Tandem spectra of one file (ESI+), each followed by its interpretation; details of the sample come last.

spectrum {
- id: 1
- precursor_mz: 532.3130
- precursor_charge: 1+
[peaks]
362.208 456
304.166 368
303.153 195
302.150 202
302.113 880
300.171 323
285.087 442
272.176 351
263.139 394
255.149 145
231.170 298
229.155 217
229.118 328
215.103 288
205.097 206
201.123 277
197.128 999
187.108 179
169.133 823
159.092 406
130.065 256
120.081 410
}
Tentative composition C27H42N5O6+. Confidence 0.86. RT 211 s.
Peaks: 120.081 = C8H10N+ | 130.065 = C9H8N+ | 159.092 = C10H11N2+ | 169.133 = C9H17N2O+ | 187.108 = C8H15N2O3+ | 197.128 = C10H17N2O2+ | 201.123 = C9H17N2O3+ | 205.097 = C11H13N2O2+ | 215.103 = C9H15N2O4+ | 229.118 = C10H17N2O4+ | 229.155 = C11H21N2O3+ | 231.170 = C11H23N2O3+ | 255.149 = C16H19N2O+ | 263.139 = C14H19N2O3+ | 272.176 = C16H22N3O+ | 285.087 = C15H13N2O4+ | 300.171 = C17H22N3O2+ | 302.113 = C15H16N3O4+ | 302.150 = C16H20N3O3+ | 304.166 = C16H22N3O3+ | 362.208 = C19H28N3O4+ (loss of C8H14N2O2)

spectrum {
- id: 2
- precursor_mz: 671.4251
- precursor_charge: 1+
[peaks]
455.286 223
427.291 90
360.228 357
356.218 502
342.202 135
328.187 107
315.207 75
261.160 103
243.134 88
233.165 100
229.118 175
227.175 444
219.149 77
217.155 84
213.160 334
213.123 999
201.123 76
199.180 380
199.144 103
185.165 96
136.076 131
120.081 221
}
Small ions: 120.081 C8H10N+. Formula: undetermined. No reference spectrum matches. RT 211 s.

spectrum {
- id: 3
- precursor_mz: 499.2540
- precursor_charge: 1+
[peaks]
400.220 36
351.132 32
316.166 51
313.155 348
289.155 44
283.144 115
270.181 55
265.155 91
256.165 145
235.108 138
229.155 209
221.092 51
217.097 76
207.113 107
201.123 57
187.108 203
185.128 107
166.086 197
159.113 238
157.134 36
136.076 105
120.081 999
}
C26H35N4O6+; most likely C26H34N4O6 as [M+H]+. No structure assigned. Confidence 0.72. RT 212 s.
Peaks: 120.081 = C8H10N+ | 136.076 = C8H10NO+ | 159.113 = C7H15N2O2+ | 166.086 = C9H12NO2+ | 185.128 = C9H17N2O2+ | 187.108 = C8H15N2O3+ | 201.123 = C9H17N2O3+ | 207.113 = C11H15N2O2+ | 217.097 = C12H13N2O2+ | 221.092 = C11H13N2O3+ | 229.155 = C11H21N2O3+ | 235.108 = C12H15N2O3+ | 256.165 = C12H22N3O3+ | 265.155 = C14H21N2O3+ | 270.181 = C13H24N3O3+ | 283.144 = C17H19N2O2+ | 289.155 = C16H21N2O3+ | 313.155 = C18H21N2O3+ (loss of C8H14N2O3) | 316.166 = C17H22N3O3+ (loss of C9H13NO3)

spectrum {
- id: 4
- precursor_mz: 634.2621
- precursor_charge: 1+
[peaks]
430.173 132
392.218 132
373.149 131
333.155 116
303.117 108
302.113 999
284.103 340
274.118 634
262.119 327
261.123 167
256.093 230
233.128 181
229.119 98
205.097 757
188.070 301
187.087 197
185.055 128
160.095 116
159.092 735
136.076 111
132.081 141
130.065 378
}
Tentative composition C31H36N7O8+. Confidence 0.81. RT 212 s.
Peaks: 130.065 = C9H8N+ | 132.081 = C9H10N+ | 136.076 = C8H10NO+ | 159.092 = C10H11N2+ | 185.055 = C7H9N2O4+ | 187.087 = C11H11N2O+ | 188.070 = C11H10NO2+ | 205.097 = C11H13N2O2+ | 233.128 = C13H17N2O2+ | 256.093 = C10H14N3O5+ | 261.123 = C14H17N2O3+ | 262.119 = C13H16N3O3+ | 274.118 = C14H16N3O3+ | 284.103 = C15H14N3O3+ | 430.173 = C20H24N5O6+

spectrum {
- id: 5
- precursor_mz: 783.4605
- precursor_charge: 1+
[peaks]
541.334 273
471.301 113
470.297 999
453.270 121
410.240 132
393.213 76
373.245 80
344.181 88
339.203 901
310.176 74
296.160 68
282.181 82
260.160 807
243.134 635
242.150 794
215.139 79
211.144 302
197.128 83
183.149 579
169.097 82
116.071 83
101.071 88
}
Small ions: 116.071 C5H10NO2+, 101.071 C4H9N2O+. Formula: undetermined. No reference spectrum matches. RT 213 s.

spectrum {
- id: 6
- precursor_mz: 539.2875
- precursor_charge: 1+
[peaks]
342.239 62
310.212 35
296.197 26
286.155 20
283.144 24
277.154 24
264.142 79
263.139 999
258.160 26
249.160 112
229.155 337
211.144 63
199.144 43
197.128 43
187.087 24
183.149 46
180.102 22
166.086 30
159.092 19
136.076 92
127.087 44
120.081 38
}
Tentative composition C29H39N4O6+. Confidence 0.57. RT 215 s.
Peaks: 127.087 = C6H11N2O+ | 136.076 = C8H10NO+ | 183.149 = C10H19N2O+ | 197.128 = C10H17N2O2+ | 199.144 = C10H19N2O2+ | 211.144 = C11H19N2O2+ | 229.155 = C11H21N2O3+ | 249.160 = C14H21N2O2+ | 263.139 = C14H19N2O3+ | 342.239 = C17H32N3O4+ (loss of C12H7NO2)

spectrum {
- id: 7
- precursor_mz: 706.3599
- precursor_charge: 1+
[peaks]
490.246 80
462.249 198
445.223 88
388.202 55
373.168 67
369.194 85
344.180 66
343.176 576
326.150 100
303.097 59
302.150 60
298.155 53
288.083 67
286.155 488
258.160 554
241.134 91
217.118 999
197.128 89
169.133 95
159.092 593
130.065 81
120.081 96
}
Small ions: 159.092 C10H11N2+, 130.065 C9H8N+, 120.081 C8H10N+. Formula: undetermined. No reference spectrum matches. RT 216 s.

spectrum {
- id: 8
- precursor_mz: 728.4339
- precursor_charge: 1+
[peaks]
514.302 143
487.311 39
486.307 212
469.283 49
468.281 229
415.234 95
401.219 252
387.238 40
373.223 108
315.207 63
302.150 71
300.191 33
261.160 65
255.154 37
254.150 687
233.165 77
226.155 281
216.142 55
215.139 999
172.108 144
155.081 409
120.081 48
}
Small ions: 172.108 C7H14N3O2+. Ranked ion formulas (unconfirmed): C36H62N3O12+ (94% of fragment height). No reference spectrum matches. RT 218 s.

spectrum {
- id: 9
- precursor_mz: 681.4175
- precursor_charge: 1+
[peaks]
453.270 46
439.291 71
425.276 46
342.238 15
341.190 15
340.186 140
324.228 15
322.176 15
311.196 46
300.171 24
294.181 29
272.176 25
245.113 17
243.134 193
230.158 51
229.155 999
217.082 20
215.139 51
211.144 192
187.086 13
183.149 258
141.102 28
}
Tentative composition C33H57N6O9+. Confidence 0.57. RT 221 s.
Peaks: 183.149 = C10H19N2O+ | 211.144 = C11H19N2O2+ | 215.139 = C10H19N2O3+ | 229.155 = C11H21N2O3+ | 243.134 = C11H19N2O4+ | 340.186 = C16H26N3O5+ | 453.270 = C22H37N4O6+

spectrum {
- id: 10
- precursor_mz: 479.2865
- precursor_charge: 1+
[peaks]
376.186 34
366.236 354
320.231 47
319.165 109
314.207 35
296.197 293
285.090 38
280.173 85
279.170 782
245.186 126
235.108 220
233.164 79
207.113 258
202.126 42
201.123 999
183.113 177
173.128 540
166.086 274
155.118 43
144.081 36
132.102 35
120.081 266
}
C24H39N4O6+; most likely C24H38N4O6 as [M+H]+. No structure assigned. Confidence 0.89. RT 223 s.
Peaks: 120.081 = C8H10N+ | 155.118 = C8H15N2O+ | 166.086 = C9H12NO2+ | 173.128 = C8H17N2O2+ | 183.113 = C9H15N2O2+ | 201.123 = C9H17N2O3+ | 207.113 = C11H15N2O2+ | 233.164 = C14H21N2O+ | 235.108 = C12H15N2O3+ | 245.186 = C12H25N2O3+ | 279.170 = C15H23N2O3+ | 296.197 = C15H26N3O3+ (loss of C9H13NO3) | 319.165 = C17H23N2O4+ (loss of C7H16N2O2)

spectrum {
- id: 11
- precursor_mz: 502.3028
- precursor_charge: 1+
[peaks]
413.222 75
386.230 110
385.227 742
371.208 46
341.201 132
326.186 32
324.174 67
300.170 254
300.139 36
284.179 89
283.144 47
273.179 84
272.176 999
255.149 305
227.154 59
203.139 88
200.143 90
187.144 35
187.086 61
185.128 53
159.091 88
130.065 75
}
Tentative composition C26H40N5O5+. Confidence 0.80. RT 225 s.
Peaks: 130.065 = C9H8N+ | 159.091 = C10H11N2+ | 185.128 = C9H17N2O2+ | 187.086 = C11H11N2O+ | 200.143 = C14H18N+ | 203.139 = C9H19N2O3+ | 227.154 = C15H19N2+ | 255.149 = C16H19N2O+ | 272.176 = C16H22N3O+ | 283.144 = C17H19N2O2+ | 300.170 = C17H22N3O2+ | 324.174 = C24H22N+ (loss of C2H18N4O5) | 341.201 = C24H25N2+ (loss of C2H15N3O5) | 371.208 = C20H27N4O3+ (loss of C6H13NO2)

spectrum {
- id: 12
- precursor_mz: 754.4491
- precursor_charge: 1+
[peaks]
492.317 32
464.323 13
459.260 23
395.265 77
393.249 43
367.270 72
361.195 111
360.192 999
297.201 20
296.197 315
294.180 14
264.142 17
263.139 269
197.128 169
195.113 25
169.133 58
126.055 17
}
C39H60N7O8+; most likely C39H59N7O8 as [M+H]+. No structure assigned. Likely class: Polypeptides. Confidence 0.88. RT 226 s.
Peaks: 169.133 = C9H17N2O+ | 197.128 = C10H17N2O2+ | 263.139 = C14H19N2O3+ | 296.197 = C15H26N3O3+
Candidates for C39H59N7O8 [M+H]+, with the chance of each: CC(C)C(N)C(=O)N1CCCC1C(=O)NC(C(=O)NC(C(=O)N1CCCC1C(=O)N1CCCC1C(=O)NC(Cc1ccccc1)C(=O)O)C(C)C)C(C)C (in silico) (0.12) | not listed (0.88)

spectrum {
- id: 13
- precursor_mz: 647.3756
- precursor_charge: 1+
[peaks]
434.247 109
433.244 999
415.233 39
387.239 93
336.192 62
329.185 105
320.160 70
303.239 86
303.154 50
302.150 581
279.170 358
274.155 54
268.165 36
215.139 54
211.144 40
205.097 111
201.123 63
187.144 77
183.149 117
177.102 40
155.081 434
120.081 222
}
Tentative composition C32H51N6O8+. Confidence 0.54. RT 227 s.
Peaks: 120.081 = C8H10N+ | 155.081 = C7H11N2O2+ | 177.102 = C10H13N2O+ | 183.149 = C10H19N2O+ | 187.144 = C9H19N2O2+ | 201.123 = C9H17N2O3+ | 205.097 = C11H13N2O2+ | 215.139 = C10H19N2O3+ | 274.155 = C15H20N3O2+ | 279.170 = C15H23N2O3+ | 302.150 = C16H20N3O3+ | 303.239 = C14H31N4O3+ | 320.160 = C16H22N3O4+ | 329.185 = C19H25N2O3+ | 336.192 = C17H26N3O4+ | 433.244 = C22H33N4O5+

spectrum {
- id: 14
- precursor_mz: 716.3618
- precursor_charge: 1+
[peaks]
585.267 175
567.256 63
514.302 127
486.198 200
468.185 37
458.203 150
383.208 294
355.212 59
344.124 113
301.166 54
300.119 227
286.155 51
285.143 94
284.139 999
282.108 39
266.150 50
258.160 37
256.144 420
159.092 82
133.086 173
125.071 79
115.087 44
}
Tentative composition C34H50N7O10+. Confidence 0.57. RT 228 s.
Peaks: 115.087 = C5H11N2O+ | 125.071 = C6H9N2O+ | 159.092 = C10H11N2+ | 256.144 = C15H18N3O+ | 266.150 = C13H20N3O3+ | 284.139 = C16H18N3O2+ | 286.155 = C16H20N3O2+ | 486.198 = C23H28N5O7+

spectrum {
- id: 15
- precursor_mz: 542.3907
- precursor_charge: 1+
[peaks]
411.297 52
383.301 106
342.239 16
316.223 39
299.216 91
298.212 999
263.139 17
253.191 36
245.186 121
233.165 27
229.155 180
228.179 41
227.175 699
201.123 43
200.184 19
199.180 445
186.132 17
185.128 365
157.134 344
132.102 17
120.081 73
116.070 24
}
[M+H]+ of C27H51N5O6; a weak lead is CCC(C)C(N)C(=O)NC(CC(C)C)C(=O)NC(CC(C)C)C(=O)NC(C(=O)NC(C)C(=O)O)C(C)CC or something close to it. Likely class: Carboxylic acids and derivatives. Confidence 0.50. RT 228 s.
Peaks: 120.081 = C8H10N+ | 157.134 = C8H17N2O+ | 185.128 = C9H17N2O2+ | 199.180 = C11H23N2O+ | 201.123 = C9H17N2O3+ | 227.175 = C12H23N2O2+ | 229.155 = C11H21N2O3+ | 245.186 = C12H25N2O3+ | 298.212 = C15H28N3O3+ | 383.301 = C20H39N4O3+ (loss of C7H13NO3) | 411.297 = C21H39N4O4+ (loss of C6H13NO2)

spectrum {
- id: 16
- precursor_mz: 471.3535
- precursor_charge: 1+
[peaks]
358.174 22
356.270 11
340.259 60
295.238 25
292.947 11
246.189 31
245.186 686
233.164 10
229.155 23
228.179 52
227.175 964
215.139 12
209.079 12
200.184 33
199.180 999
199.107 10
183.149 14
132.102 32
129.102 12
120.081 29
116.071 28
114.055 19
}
C24H47N4O5+; most likely C24H46N4O5 as [M+H]+. No structure assigned. Confidence 0.76. RT 229 s.
Peaks: 199.180 = C11H23N2O+ | 227.175 = C12H23N2O2+ | 245.186 = C12H25N2O3+ | 340.259 = C18H34N3O3+ (loss of C6H13NO2)

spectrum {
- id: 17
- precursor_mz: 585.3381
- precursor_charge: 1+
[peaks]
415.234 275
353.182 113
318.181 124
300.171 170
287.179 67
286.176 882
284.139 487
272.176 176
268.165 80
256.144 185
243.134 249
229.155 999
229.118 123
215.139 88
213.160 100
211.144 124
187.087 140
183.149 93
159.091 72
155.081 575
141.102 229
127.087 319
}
Small ions: 159.091 C10H11N2+. Formula: undetermined. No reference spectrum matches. RT 230 s.

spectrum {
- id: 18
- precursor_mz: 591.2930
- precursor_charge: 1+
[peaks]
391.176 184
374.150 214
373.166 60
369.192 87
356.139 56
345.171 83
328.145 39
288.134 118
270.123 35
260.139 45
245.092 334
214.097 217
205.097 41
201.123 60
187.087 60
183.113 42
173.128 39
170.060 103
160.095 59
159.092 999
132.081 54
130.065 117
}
C31H39N6O6+; most likely C31H38N6O6 as [M+H]+. No structure assigned. Likely class: Polypeptides. Confidence 0.82. RT 230 s.
Peaks: 130.065 = C9H8N+ | 132.081 = C9H10N+ | 159.092 = C10H11N2+ | 170.060 = C11H8NO+ | 183.113 = C9H15N2O2+ | 187.087 = C11H11N2O+ | 201.123 = C9H17N2O3+ | 205.097 = C11H13N2O2+ | 214.097 = C12H12N3O+ | 245.092 = C13H13N2O3+ | 260.139 = C14H18N3O2+ | 288.134 = C15H18N3O3+ | 356.139 = C22H18N3O2+ | 369.192 = C20H25N4O3+ | 374.150 = C22H20N3O3+ | 391.176 = C22H23N4O3+

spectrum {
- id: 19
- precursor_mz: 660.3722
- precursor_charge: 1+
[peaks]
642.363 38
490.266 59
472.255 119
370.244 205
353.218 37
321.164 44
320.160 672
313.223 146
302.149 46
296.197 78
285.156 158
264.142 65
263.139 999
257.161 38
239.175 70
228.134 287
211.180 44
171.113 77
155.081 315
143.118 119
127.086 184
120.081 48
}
Tentative composition C32H50N7O8+. Confidence 0.57. RT 231 s.
Peaks: 120.081 = C8H10N+ | 127.086 = C6H11N2O+ | 143.118 = C7H15N2O+ | 155.081 = C7H11N2O2+ | 171.113 = C8H15N2O2+ | 211.180 = C12H23N2O+ | 228.134 = C10H18N3O3+ | 239.175 = C13H23N2O2+ | 263.139 = C14H19N2O3+ | 296.197 = C15H26N3O3+ | 302.149 = C16H20N3O3+ | 313.223 = C15H29N4O3+ | 472.255 = C24H34N5O5+ (loss of C8H16N2O3) | 490.266 = C24H36N5O6+ (loss of C8H14N2O2)

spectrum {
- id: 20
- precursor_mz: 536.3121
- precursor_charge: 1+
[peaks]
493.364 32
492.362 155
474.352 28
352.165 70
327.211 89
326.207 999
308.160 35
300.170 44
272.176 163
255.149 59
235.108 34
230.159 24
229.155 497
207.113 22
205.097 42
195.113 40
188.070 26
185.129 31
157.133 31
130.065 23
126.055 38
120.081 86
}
Tentative composition C31H42N3O5+. Confidence 0.54. RT 235 s.
Peaks: 120.081 = C8H10N+ | 195.113 = C10H15N2O2+ | 205.097 = C11H13N2O2+ | 229.155 = C11H21N2O3+ | 255.149 = C16H19N2O+ | 272.176 = C16H22N3O+ | 300.170 = C17H22N3O2+ | 326.207 = C16H28N3O4+ | 352.165 = C20H22N3O3+ (loss of C11H20O2)

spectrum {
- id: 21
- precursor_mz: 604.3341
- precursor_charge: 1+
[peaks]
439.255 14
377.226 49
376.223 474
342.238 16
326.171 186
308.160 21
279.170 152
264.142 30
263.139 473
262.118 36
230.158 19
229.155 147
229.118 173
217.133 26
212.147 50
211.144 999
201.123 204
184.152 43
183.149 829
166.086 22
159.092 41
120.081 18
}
Tentative composition C30H46N5O8+. Confidence 0.81. RT 239 s.
Peaks: 159.092 = C10H11N2+ | 183.149 = C10H19N2O+ | 201.123 = C9H17N2O3+ | 211.144 = C11H19N2O2+ | 229.118 = C10H17N2O4+ | 229.155 = C11H21N2O3+ | 263.139 = C14H19N2O3+ | 279.170 = C15H23N2O3+ | 326.171 = C15H24N3O5+ | 376.223 = C20H30N3O4+
Candidates for C30H45N5O8 [M+H]+, with the chance of each: CC(C)CC(N)C(=O)N1CCCC1C(=O)NC(CC(=O)O)C(=O)NC(CC(C)C)C(=O)NC(Cc1ccccc1)C(=O)O (0.05) | CCC1C(=O)NC(CCC(=O)O)C(=O)NC(Cc2ccccc2)C(=O)OC(CC(C)C)C(=O)NC(CCCN)C(=O)N1C (in silico) (0.03) | CC(C)CC(NC(=O)C1CCCN1C(=O)C(N)CCC(=O)O)C(=O)NC(Cc1ccccc1)C(=O)NC(C(=O)O)C(C)C (0.03) | not listed (0.89)

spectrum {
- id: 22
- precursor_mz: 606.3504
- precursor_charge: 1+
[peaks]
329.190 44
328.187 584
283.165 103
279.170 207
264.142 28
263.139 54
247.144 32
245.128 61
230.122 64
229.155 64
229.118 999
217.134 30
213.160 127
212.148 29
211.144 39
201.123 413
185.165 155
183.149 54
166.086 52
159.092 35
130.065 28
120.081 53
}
Tentative composition C30H48N5O8+. Confidence 0.79. RT 242 s.
Peaks: 120.081 = C8H10N+ | 166.086 = C9H12NO2+ | 183.149 = C10H19N2O+ | 185.165 = C10H21N2O+ | 201.123 = C9H17N2O3+ | 213.160 = C11H21N2O2+ | 229.118 = C10H17N2O4+ | 229.155 = C11H21N2O3+ | 245.128 = C14H17N2O2+ | 263.139 = C14H19N2O3+ | 279.170 = C15H23N2O3+ | 283.165 = C14H23N2O4+ | 328.187 = C15H26N3O5+

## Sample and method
Organism: Streptomyces sp.
Acquired on: Q Exactive
Material: culture extract
Extract: methanol
Method: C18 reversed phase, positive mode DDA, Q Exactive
Time: 14 days
Medium: ISP-2 agar
Title: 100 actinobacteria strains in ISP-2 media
